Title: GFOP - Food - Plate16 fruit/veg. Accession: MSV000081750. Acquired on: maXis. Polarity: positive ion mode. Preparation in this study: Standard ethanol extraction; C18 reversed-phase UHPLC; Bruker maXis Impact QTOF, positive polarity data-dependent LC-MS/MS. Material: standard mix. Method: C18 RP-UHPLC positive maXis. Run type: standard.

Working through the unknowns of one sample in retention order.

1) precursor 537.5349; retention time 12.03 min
# strong, >50%
282.280 [C18H36NO+]
# medium, 10-50%
299.309,283.282,281.296 [C18H37N2+],537.535 [C34H69N2O2+ (precursor)],535.318
# weak, <10%
534.606,535.564
Tentatively N-[2-(hexadecanoylamino)ethyl]hexadecanamide, CCCCCCCCCCCCCCCC(=O)NCCNC(=O)CCCCCCCCCCCCCCC or a related isomer (C34H68N2O2, [M+H]+). A better scan would help confirm this.
Candidates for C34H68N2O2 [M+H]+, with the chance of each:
- 0.56 N-[2-(hexadecanoylamino)ethyl]hexadecanamide, CCCCCCCCCCCCCCCC(=O)NCCNC(=O)CCCCCCCCCCCCCCC
- 0.44 something else

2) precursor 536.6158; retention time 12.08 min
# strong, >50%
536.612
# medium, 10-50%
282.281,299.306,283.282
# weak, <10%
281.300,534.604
Tentative composition C37H78N+.

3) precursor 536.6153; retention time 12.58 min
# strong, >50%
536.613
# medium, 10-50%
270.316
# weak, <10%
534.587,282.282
Tentative composition C37H78N+. A better scan would help confirm this.

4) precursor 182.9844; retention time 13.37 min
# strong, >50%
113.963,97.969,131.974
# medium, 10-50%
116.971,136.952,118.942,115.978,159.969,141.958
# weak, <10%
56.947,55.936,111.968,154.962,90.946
Reads as inorganic or metal-containing ion.
